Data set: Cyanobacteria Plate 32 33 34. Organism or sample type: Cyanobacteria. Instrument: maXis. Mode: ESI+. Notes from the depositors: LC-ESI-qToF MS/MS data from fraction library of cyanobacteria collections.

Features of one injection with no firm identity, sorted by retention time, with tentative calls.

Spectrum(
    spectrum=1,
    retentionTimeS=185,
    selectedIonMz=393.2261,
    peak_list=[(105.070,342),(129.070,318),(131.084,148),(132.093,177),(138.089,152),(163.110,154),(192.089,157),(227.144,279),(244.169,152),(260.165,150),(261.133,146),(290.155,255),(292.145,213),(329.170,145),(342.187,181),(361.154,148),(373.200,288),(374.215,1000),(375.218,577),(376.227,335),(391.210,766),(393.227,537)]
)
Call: Small ions: 129.070 C10H9+, 105.070 C8H9+. Formula: undetermined. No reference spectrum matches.

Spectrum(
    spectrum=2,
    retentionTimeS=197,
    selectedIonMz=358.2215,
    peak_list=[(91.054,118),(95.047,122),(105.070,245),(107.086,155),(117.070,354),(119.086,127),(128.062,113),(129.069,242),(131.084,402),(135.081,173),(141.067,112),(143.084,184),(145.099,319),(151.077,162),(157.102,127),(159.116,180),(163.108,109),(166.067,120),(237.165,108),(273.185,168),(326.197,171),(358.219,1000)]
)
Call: Small ions: 159.116 C12H15+, 135.081 C9H11O+, 119.086 C9H11+, 117.070 C9H9+, 107.086 C8H11+, 105.070 C8H9+, 91.054 C7H7+. Formula: undetermined. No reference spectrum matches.

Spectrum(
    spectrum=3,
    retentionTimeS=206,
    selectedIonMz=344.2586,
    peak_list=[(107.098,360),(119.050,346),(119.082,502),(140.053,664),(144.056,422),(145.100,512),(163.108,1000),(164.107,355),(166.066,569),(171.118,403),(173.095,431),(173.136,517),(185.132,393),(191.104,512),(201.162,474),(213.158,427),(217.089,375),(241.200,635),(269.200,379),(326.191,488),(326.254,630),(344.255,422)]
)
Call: Best ion formula, uncertain: C22H34NO2+. Some main peaks are unassigned, so the spectrum may be mixed.

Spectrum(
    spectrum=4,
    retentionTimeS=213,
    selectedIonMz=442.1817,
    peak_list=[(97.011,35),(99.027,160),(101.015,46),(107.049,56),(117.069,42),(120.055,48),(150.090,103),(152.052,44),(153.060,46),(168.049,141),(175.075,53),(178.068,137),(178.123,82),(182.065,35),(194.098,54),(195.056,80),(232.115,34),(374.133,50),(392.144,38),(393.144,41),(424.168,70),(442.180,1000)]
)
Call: Candidate ion formulas, none certain: C23H28N3O4S+ (88% of fragment height). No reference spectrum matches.

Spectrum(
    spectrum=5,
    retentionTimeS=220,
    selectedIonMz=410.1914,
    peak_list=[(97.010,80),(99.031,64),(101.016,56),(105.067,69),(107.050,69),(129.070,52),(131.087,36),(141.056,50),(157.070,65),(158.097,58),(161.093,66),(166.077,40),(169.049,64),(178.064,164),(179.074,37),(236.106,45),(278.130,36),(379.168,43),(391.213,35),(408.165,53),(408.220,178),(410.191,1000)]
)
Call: Small ions: 158.097 C11H12N+, 129.070 C10H9+, 107.050 C7H7O+. Formula: undetermined. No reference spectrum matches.

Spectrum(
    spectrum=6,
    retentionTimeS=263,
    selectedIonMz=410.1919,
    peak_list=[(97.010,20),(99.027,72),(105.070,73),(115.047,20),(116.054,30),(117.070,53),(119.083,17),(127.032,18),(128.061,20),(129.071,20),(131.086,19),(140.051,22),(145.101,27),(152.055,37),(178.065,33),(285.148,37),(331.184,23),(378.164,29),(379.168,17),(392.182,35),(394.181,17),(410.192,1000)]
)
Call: Mass differences fit H2O to 392.182, CH4O to 378.164. Small ions: 145.101 C11H13+, 131.086 C10H11+, 117.070 C9H9+, 105.070 C8H9+. Formula: undetermined. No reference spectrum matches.

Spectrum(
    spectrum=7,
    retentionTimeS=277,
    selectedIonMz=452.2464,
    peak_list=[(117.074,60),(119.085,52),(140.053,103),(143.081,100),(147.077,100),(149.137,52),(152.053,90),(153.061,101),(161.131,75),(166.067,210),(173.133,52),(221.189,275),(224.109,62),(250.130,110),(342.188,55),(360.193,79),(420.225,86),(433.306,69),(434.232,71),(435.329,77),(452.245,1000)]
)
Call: Small ions: 173.133 C13H17+, 119.085 C9H11+. Formula: undetermined. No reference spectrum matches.

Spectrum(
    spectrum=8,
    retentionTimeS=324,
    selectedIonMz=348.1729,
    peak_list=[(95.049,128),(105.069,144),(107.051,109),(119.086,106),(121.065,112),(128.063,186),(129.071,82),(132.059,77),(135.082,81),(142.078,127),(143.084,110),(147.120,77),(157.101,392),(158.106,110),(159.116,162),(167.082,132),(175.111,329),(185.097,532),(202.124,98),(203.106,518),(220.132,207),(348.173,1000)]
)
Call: Small ions: 157.101 C12H13+, 129.071 C10H9+, 121.065 C8H9O+, 119.086 C9H11+, 105.069 C8H9+. Candidate ion formulas, none certain: C18H23FN3O3+ (89% of fragment height). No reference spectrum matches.

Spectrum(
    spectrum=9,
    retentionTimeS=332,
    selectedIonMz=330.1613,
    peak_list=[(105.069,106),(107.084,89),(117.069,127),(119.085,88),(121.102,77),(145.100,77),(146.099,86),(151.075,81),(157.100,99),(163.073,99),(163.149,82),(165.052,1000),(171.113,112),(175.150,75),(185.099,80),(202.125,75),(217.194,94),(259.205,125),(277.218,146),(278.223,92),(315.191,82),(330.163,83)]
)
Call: Small ions: 157.100 C12H13+, 121.102 C9H13+, 119.085 C9H11+, 117.069 C9H9+. Formula: undetermined. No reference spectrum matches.

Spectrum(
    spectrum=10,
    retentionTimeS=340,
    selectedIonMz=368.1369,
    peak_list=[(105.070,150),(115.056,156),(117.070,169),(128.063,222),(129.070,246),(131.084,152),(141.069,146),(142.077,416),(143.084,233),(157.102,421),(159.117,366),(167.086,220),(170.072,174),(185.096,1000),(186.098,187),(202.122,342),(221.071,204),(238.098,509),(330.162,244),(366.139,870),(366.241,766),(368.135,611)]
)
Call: Small ions: 159.117 C12H15+, 157.102 C12H13+, 129.070 C10H9+, 117.070 C9H9+, 105.070 C8H9+. Formula: undetermined. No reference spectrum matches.

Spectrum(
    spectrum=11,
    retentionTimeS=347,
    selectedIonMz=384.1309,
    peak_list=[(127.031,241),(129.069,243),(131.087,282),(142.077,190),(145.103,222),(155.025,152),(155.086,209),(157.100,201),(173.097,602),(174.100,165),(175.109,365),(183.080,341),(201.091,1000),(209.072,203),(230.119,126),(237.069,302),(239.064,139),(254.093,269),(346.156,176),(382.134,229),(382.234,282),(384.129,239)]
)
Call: Small ions: 157.100 C12H13+, 155.086 C12H11+, 129.069 C10H9+. Formula: undetermined. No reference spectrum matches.

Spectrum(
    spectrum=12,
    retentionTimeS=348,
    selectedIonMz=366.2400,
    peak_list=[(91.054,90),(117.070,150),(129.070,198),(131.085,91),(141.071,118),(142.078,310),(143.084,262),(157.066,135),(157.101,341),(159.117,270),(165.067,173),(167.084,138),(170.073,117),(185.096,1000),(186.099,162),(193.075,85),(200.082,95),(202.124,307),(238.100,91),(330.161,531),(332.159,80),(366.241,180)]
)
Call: Small ions: 159.117 C12H15+, 157.101 C12H13+, 141.071 C11H9+, 131.085 C10H11+, 129.070 C10H9+, 117.070 C9H9+, 91.054 C7H7+. Formula: undetermined. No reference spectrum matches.

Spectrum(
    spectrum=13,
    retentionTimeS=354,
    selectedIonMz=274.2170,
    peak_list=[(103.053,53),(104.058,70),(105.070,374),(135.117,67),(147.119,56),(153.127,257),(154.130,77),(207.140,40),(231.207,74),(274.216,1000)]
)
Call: Best ion formula, uncertain: C18H28NO+. (p = 0.84)

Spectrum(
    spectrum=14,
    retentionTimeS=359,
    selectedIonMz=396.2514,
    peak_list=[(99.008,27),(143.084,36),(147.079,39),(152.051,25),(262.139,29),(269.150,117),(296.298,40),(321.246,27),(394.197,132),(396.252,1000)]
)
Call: Composition C23H35NNaO3+; not identified further. Another ion of the same compound would help confirm this.

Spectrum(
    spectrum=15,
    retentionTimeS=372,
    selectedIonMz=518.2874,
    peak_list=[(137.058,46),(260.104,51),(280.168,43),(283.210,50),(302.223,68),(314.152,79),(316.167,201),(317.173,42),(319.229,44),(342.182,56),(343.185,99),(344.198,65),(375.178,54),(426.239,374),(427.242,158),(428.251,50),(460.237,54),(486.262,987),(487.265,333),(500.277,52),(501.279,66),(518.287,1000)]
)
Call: Mass differences fit CH4O to 486.262. Candidate ion formulas, none certain: C27H40N3O7+ (89% of fragment height). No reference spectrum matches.
